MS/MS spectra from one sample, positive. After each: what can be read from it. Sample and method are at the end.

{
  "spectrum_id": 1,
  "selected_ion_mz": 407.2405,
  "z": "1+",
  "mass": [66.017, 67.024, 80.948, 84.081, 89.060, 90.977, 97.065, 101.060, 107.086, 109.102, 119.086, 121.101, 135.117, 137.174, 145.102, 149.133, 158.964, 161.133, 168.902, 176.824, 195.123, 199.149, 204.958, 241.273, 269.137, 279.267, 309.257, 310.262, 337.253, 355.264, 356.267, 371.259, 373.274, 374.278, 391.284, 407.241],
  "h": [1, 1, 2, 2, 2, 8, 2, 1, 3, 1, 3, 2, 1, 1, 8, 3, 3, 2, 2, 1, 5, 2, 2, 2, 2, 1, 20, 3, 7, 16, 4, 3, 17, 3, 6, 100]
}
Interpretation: Fragments with one fitting formula: 161.133 C12H17+, 149.133 C11H17+, 145.102 C11H13+, 135.117 C10H15+, 121.101 C9H13+, 119.086 C9H11+, 109.102 C8H13+, 107.086 C8H11+, 101.060 C5H9O2+, 97.065 C6H9O+, 89.060 C4H9O2+, 84.081 C5H10N+. Elutes at 4.7 min.

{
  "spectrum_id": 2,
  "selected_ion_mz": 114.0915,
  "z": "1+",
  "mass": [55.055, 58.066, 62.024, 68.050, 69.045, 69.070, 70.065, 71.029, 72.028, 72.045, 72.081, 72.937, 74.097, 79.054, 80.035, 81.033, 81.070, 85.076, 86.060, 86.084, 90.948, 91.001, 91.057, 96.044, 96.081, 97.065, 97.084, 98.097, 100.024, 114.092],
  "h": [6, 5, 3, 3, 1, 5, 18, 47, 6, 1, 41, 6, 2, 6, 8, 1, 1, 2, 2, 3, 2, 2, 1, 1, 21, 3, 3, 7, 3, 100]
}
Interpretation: C6H12NO+; most likely C6H11NO as [M+H]+. No structure assigned. Estimated probability 0.73. Elutes at 4.7 min.
Fragment ions: 55.055 C4H7+ loss of C2H5NO; 58.066 C3H8N+ loss of C3H4O; 68.050 C4H6N+ loss of C2H6O; 69.070 C5H9+ loss of CH3NO; 70.065 C4H8N+ loss of C2H4O; 72.081 C4H10N+ loss of C2H2O; 79.054 C6H7+ loss of H2O + NH3; 96.081 C6H10N+ loss of H2O; 97.065 C6H9O+ loss of NH3; 114.092 precursor

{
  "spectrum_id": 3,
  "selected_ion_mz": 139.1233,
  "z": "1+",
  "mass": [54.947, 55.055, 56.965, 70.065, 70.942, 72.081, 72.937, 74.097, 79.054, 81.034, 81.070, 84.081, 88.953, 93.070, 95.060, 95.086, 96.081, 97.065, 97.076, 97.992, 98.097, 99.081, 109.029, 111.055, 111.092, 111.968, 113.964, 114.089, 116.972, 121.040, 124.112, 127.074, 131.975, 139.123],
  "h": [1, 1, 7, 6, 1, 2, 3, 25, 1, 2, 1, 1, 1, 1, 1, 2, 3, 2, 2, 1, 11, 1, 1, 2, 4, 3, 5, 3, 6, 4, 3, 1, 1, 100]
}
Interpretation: Tentative composition C8H15N2+. A better scan would help confirm this. Estimated probability 0.72. Elutes at 4.7 min.
Fragment ions: 70.065 C4H8N+ loss of C4H7N; 72.081 C4H10N+ loss of C4H5N; 74.097 C4H12N+ loss of C4H3N; 79.054 C6H7+ loss of C2H8N2; 81.070 C6H9+ loss of C2H6N2; 93.070 C7H9+ loss of CH6N2; 95.086 C7H11+ loss of CH4N2; 96.081 C6H10N+ loss of C2H5N; 97.076 C5H9N2+ loss of C3H6; 98.097 C6H12N+ loss of C2H3N; 111.092 C6H11N2+ loss of C2H4; 139.123 precursor

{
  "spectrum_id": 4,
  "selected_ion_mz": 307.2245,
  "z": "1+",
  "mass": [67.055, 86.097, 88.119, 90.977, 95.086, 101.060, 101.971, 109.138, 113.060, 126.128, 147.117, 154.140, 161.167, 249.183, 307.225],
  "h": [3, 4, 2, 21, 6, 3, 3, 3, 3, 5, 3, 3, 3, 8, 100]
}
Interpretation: Mass differences fit C6H10O4 to 161.167. Fragments with one fitting formula: 126.128 C8H16N+, 113.060 C6H9O2+, 101.060 C5H9O2+, 95.086 C7H11+, 86.097 C5H12N+, 67.055 C5H7+. Possible markers: 86.097 (leucine or isoleucine immonium). Elutes at 4.8 min.

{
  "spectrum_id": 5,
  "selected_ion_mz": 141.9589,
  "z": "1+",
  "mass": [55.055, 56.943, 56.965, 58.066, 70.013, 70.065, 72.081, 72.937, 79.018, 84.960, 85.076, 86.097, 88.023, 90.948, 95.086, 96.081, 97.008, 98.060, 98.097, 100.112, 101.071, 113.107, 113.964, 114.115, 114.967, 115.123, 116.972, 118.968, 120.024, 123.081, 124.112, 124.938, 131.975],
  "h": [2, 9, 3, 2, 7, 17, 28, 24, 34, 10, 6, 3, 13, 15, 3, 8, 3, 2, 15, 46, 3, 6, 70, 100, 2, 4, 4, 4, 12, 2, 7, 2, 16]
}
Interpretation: Likely iron adduct ion: FeC3H4NO2+. A better scan would help confirm this. Estimated probability 0.95. Elutes at 4.8 min.

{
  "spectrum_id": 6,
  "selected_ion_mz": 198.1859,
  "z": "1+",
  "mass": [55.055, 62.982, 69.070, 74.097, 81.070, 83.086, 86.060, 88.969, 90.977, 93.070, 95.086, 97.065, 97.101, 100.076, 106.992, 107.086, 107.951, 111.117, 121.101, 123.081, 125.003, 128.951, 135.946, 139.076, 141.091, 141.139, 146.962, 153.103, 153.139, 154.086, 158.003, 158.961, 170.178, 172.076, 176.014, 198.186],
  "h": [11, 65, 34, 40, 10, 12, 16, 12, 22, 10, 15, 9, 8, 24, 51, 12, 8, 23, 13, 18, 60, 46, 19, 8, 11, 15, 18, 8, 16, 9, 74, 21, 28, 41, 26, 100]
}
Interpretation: Tentative composition C12H24NO+. A better scan would help confirm this. Much of the strong signal is not assigned to this ion. Elutes at 4.8 min.

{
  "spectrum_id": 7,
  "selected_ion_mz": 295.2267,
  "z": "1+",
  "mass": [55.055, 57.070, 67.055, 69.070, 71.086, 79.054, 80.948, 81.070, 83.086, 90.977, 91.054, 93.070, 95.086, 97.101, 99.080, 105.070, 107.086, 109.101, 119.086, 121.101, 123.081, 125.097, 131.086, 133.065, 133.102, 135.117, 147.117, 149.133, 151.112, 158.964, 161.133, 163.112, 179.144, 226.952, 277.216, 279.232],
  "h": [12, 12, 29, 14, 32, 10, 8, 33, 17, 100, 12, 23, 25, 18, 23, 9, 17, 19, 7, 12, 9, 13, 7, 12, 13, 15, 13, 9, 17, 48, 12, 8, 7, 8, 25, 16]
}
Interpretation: C18H31O3+; most likely C18H30O3 as [M+H]+. No structure assigned. Estimated probability 0.76. Elutes at 4.8 min.
Fragment ions: 55.055 C4H7+; 57.070 C4H9+; 67.055 C5H7+; 69.070 C5H9+; 71.086 C5H11+; 79.054 C6H7+; 81.070 C6H9+; 83.086 C6H11+; 91.054 C7H7+; 93.070 C7H9+; 95.086 C7H11+; 97.101 C7H13+; 99.080 C6H11O+; 105.070 C8H9+; 107.086 C8H11+; 109.101 C8H13+; 119.086 C9H11+; 121.101 C9H13+; 123.081 C8H11O+; 125.097 C8H13O+; 131.086 C10H11+; 133.065 C9H9O+; 133.102 C10H13+; 135.117 C10H15+; 147.117 C11H15+; 149.133 C11H17+; 151.112 C10H15O+; 161.133 C12H17+; 163.112 C11H15O+; 179.144 C12H19O+; 277.216 C18H29O2+ loss of H2O

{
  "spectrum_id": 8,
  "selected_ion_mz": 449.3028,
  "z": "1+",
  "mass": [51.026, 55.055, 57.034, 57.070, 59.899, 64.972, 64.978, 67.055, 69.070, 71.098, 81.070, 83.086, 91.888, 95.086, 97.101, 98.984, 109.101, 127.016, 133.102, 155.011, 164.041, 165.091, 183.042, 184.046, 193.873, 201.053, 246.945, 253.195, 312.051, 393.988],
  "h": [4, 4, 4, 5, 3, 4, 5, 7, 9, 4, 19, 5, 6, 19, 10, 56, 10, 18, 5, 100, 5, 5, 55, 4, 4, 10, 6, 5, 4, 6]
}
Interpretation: Tentatively the lipid LPA O-20:2 (C23H45O6P, [M+H]+). Estimated probability 0.65. Elutes at 4.8 min.
Fragment ions: 55.055 C4H7+; 57.034 C3H5O+; 57.070 C4H9+; 67.055 C5H7+; 69.070 C5H9+; 81.070 C6H9+; 83.086 C6H11+; 95.086 C7H11+; 97.101 C7H13+; 98.984 H4O4P+; 109.101 C8H13+; 127.016 C2H8O4P+; 133.102 C10H13+; 155.011 C3H8O5P+; 165.091 C10H13O2+; 183.042 C5H12O5P+; 201.053 C5H14O6P+

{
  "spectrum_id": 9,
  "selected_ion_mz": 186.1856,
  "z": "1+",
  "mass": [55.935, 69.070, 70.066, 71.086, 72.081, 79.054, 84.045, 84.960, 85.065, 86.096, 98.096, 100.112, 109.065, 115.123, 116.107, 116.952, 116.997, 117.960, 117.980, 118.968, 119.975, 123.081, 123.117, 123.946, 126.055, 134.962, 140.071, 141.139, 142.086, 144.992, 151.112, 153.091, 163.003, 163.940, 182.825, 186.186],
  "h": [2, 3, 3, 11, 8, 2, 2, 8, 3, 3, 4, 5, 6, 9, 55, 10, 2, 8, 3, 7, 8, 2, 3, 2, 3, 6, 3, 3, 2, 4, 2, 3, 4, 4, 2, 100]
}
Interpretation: C11H24NO+; most likely C11H23NO as [M+H]+. No structure assigned. Estimated probability 0.78. Elutes at 4.8 min.
Fragment ions: 69.070 C5H9+; 70.066 C4H8N+; 71.086 C5H11+; 72.081 C4H10N+; 85.065 C5H9O+; 86.096 C5H12N+; 98.096 C6H12N+ loss of C5H12O; 100.112 C6H14N+ loss of C5H10O; 116.107 C6H14NO+ loss of C5H10; 123.117 C9H15+ loss of C2H9NO; 186.186 precursor

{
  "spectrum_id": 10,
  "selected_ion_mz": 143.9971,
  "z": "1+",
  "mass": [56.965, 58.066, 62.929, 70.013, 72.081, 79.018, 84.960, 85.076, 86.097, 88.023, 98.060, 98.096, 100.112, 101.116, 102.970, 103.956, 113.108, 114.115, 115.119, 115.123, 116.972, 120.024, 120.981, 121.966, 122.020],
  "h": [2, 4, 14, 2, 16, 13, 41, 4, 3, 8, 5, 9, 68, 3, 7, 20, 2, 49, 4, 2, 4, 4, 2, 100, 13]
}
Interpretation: Fragments with one fitting formula: 79.018 C5H3O+. Elutes at 4.9 min.

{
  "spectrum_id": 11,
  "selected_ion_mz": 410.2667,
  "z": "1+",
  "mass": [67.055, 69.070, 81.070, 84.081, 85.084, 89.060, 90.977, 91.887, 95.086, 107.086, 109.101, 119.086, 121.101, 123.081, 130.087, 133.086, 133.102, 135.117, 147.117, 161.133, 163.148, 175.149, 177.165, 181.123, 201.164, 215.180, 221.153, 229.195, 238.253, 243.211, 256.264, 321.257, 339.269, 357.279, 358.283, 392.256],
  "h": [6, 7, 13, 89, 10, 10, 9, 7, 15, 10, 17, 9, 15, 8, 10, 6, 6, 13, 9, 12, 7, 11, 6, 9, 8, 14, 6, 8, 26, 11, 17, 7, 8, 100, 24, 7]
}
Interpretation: Tentative composition C19H41NO6P+. A better scan would help confirm this. Estimated probability 0.76. Elutes at 4.9 min.
Fragment ions: 67.055 C5H7+; 69.070 C5H9+; 81.070 C6H9+; 84.081 C5H10N+; 89.060 C4H9O2+; 95.086 C7H11+; 107.086 C8H11+; 109.101 C8H13+; 119.086 C9H11+; 121.101 C9H13+; 123.081 C8H11O+; 130.087 C6H12NO2+; 133.086 C6H13O3+; 133.102 C10H13+; 135.117 C10H15+; 147.117 C11H15+; 161.133 C12H17+; 163.148 C12H19+; 175.149 C13H19+; 177.165 C13H21+; 181.123 C11H17O2+; 201.164 C15H21+; 215.180 C16H23+; 221.153 C14H21O2+; 229.195 C17H25+; 238.253 C16H32N+; 243.211 C18H27+; 256.264 C16H34NO+; 392.256 C19H39NO5P+ loss of H2O

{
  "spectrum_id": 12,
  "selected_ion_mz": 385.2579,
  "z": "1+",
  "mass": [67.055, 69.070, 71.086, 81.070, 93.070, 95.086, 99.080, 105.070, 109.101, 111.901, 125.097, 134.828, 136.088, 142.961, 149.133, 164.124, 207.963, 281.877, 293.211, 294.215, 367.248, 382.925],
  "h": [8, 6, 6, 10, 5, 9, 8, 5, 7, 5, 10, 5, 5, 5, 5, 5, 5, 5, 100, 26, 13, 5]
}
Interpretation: Tentatively the lipid MG 18:3;O2 (C21H36O6, [M+H]+). Estimated probability 0.57. Elutes at 4.9 min.
Fragment ions: 67.055 C5H7+; 69.070 C5H9+; 71.086 C5H11+; 81.070 C6H9+; 93.070 C7H9+; 95.086 C7H11+; 99.080 C6H11O+; 105.070 C8H9+; 109.101 C8H13+; 125.097 C8H13O+; 149.133 C11H17+; 293.211 C18H29O3+ loss of C3H8O3; 367.248 C21H35O5+ loss of H2O

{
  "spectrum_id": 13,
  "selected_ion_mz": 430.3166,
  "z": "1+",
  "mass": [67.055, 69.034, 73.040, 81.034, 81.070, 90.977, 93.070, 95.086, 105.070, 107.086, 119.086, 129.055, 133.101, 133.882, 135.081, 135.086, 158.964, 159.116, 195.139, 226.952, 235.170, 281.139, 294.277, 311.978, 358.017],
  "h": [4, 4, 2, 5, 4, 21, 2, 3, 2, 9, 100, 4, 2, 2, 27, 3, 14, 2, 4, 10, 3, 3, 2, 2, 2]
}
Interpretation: The ion is C23H44NO6+. A better scan would help confirm this. Estimated probability 0.96. Elutes at 4.9 min.
Fragment ions: 69.034 C4H5O+; 81.034 C5H5O+; 107.086 C8H11+; 119.086 C9H11+; 135.081 C9H11O+; 195.139 C12H19O2+

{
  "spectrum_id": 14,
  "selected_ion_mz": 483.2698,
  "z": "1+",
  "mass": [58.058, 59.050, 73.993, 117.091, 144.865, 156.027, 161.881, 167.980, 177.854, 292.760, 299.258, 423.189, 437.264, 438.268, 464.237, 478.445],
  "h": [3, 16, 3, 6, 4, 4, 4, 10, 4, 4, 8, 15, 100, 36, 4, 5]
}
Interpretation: Mass differences fit CH2O2 to 437.264. Fragments with one fitting formula: 117.091 C6H13O2+, 59.050 C3H7O+. Elutes at 5.0 min.

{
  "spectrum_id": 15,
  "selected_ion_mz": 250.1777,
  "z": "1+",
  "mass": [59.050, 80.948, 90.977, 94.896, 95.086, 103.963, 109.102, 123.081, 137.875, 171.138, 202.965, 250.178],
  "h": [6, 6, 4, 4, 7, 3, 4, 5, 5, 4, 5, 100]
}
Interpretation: The ion is C13H25NNaO2+. This ion alone may not settle the call. Elutes at 5.0 min.

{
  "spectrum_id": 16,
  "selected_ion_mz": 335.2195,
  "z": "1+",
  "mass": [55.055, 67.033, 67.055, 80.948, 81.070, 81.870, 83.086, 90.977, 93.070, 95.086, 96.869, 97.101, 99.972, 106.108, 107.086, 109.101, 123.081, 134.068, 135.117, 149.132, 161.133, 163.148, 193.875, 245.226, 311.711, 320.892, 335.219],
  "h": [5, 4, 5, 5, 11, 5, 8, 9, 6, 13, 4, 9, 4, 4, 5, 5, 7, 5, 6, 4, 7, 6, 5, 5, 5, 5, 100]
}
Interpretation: C18H32NaO4+; most likely C18H32O4 as [M+Na]+. No structure assigned. A better scan would help confirm this. Estimated probability 0.85. Elutes at 5.0 min.
Fragment ions: 55.055 C4H7+; 67.055 C5H7+; 81.070 C6H9+; 83.086 C6H11+; 93.070 C7H9+; 95.086 C7H11+; 97.101 C7H13+; 107.086 C8H11+; 109.101 C8H13+; 123.081 C8H11O+; 135.117 C10H15+; 149.132 C11H17+; 161.133 C12H17+; 163.148 C12H19+; 335.219 precursor
